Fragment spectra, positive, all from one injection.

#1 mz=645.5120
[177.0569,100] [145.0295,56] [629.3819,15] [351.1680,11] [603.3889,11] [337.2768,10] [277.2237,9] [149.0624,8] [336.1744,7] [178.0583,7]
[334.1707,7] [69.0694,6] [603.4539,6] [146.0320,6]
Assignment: Ion formula probably C40H69O6+. Much of the strong signal is not assigned to this ion. tR 5.3 min.

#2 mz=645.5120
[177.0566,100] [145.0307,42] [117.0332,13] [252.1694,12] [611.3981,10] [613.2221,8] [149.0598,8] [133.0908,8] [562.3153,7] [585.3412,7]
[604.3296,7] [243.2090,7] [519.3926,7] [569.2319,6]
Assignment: Ion formula probably C40H69O6+. Much of the strong signal is not assigned to this ion. tR 5.3 min.

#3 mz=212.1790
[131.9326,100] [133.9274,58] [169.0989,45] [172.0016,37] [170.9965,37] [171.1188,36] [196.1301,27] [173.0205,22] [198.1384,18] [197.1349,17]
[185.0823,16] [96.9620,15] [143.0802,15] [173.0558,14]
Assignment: No annotation. tR 5.3 min.

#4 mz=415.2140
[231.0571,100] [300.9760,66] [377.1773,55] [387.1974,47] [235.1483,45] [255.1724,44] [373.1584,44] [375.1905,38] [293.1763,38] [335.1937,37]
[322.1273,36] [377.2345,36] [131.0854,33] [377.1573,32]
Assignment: Small ions: 131.0854 C10H11+. tR 5.3 min.

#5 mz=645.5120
[177.0558,100](C10H9O3+) [145.0301,72] [645.5085,28](C40H69O6+ (precursor)) [615.4968,11](C39H67O5+) [628.3017,11] [198.9693,9] [611.3819,8] [506.3989,8] [512.9822,8] [627.3474,8]
[536.5277,7] [498.2585,6] [416.0718,6] [251.0786,6]
Assignment: C40H69O6+; most likely C40H68O6 as [M+H]+. No structure assigned. Confidence 0.70. tR 5.3 min.

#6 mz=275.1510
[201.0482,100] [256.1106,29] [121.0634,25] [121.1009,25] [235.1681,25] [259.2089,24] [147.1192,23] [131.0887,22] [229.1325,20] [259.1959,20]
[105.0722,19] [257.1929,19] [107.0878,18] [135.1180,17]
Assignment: Small ions: 121.1009 C9H13+. tR 5.3 min.

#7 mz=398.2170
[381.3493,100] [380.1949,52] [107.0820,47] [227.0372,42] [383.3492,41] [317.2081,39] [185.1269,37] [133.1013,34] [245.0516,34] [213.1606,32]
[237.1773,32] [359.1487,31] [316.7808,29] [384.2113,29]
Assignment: Small ions: 133.1013 C10H13+, 107.0820 C3H11N2O2+. tR 5.3 min.

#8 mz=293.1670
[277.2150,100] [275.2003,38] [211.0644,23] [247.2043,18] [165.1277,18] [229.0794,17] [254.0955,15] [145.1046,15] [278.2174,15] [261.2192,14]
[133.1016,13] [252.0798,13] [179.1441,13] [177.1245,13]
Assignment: Small ions: 165.1277 C11H17O+, 133.1016 C10H13+. tR 5.3 min.

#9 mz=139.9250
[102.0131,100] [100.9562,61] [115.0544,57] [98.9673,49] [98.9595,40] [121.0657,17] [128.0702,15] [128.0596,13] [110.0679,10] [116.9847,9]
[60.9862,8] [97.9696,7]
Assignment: No confident match or formula. tR 5.3 min.

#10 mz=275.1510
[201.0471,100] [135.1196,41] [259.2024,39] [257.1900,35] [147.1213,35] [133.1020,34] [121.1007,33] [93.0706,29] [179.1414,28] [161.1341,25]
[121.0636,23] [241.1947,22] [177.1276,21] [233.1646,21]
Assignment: Small ions: 133.1020 C10H13+, 121.1007 C9H13+, 93.0706 C7H9+. tR 5.4 min.

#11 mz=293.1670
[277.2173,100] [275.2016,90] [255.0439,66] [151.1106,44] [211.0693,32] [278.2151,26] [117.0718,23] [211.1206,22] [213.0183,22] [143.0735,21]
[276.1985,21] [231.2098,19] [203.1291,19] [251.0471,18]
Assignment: Not annotated. tR 5.4 min.

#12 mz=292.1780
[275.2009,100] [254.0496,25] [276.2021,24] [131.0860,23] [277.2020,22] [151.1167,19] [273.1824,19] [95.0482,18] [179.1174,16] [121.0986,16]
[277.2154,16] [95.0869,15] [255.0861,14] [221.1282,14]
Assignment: Small ions: 131.0860 C10H11+. tR 5.4 min.

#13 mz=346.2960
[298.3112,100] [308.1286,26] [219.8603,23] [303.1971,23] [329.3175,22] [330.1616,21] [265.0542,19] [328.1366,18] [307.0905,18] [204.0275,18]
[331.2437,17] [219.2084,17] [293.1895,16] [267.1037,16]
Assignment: Ion formula probably C19H40NO4+. tR 5.4 min.

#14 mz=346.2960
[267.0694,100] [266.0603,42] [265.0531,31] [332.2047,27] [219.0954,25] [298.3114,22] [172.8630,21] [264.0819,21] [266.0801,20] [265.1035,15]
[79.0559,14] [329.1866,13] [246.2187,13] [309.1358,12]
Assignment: Ion formula probably C19H40NO4+. tR 5.4 min.

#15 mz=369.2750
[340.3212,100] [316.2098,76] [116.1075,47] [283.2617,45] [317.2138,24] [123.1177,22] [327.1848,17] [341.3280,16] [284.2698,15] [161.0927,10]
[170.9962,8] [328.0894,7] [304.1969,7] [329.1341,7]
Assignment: Small ions: 161.0927 C6H13N2O3+, 123.1177 C9H15+, 116.1075 C6H14NO+. tR 5.4 min.

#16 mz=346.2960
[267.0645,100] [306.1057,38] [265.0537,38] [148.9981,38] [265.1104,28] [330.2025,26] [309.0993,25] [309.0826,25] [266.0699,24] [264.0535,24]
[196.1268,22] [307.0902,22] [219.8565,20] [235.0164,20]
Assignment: Ion formula probably C19H40NO4+. tR 5.4 min.

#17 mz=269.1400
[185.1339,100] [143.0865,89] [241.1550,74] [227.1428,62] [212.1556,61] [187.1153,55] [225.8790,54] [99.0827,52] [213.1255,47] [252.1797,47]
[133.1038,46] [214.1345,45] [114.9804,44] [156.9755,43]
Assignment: Unassigned. tR 5.5 min.

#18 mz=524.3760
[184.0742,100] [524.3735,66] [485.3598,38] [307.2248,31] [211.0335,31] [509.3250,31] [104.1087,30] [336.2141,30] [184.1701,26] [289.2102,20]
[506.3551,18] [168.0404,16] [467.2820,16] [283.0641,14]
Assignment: Small ions: 168.0404 C6H6N3O3+. tR 5.5 min.

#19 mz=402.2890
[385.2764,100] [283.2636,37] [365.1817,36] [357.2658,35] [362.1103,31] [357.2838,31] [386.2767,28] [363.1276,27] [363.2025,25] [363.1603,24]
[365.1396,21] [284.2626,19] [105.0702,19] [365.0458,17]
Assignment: Small ions: 105.0702 C8H9+. tR 5.5 min.

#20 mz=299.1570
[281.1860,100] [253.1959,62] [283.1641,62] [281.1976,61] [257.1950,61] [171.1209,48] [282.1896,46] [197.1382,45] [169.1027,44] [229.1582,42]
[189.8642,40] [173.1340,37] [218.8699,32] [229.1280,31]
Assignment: Unknown. tR 5.6 min.

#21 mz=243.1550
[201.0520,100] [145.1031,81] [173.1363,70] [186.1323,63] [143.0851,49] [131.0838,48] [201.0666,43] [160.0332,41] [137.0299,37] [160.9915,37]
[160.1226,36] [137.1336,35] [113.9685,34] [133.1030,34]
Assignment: Not annotated. tR 5.6 min.

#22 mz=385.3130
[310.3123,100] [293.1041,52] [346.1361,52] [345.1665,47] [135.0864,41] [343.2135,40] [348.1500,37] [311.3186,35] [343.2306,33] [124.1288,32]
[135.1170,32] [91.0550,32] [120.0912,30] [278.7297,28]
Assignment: Small ions: 135.1170 C10H15+, 91.0550 C7H7+. Often a marker: 91.0550 (benzyl or tropylium); isomers are possible. tR 5.6 min.

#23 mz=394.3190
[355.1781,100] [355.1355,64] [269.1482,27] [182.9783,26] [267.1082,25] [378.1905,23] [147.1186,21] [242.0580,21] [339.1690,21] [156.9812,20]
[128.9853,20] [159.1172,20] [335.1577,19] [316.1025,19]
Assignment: Small ions: 159.1172 C12H15+. tR 5.6 min.

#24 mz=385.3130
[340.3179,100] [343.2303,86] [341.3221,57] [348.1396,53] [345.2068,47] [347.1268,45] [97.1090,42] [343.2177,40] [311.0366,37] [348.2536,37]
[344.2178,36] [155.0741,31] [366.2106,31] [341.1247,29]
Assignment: Mass differences fit CO2 to 341.3221. tR 5.6 min.

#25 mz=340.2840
[283.2636,100](C18H35O2+) [284.2675,22] [102.0924,10](C5H12NO+)
Assignment: Ion formula probably C20H38NO3+. This scan alone may not settle the call. Confidence 0.88. tR 5.6 min.

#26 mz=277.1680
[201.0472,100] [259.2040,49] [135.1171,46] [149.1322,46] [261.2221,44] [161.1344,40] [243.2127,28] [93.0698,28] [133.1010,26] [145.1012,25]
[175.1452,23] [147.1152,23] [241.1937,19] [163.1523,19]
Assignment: Small ions: 149.1322 C11H17+, 145.1012 C11H13+, 135.1171 C10H15+, 133.1010 C10H13+, 93.0698 C7H9+. tR 5.6 min.

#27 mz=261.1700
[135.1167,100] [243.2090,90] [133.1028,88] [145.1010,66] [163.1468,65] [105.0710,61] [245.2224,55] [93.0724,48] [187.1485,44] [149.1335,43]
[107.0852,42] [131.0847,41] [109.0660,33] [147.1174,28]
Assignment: Small ions: 149.1335 C11H17+. tR 5.6 min.

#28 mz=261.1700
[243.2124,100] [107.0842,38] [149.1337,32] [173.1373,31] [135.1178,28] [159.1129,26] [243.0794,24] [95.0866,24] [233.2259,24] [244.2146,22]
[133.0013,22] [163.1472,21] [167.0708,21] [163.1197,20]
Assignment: Ion formula probably C13H25O5+. This spectrum alone may not be enough to confirm it. tR 5.7 min.

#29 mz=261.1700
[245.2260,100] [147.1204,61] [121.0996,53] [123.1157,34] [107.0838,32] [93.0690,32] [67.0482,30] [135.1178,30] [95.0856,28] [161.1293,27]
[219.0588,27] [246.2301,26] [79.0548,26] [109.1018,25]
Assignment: Small ions: 135.1178 C10H15+, 109.1018 C8H13+, 95.0856 C7H11+. tR 5.7 min.

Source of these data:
Species: Lecanicillium psalliotae
Mass spectrometer: Xevo TQ MS
Study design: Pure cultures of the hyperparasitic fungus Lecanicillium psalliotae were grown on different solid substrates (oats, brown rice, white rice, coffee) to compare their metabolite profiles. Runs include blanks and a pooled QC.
Medium: brown rice
Strain: H35
Data set: L psaliote H35 pure compared on three substrates
MassIVE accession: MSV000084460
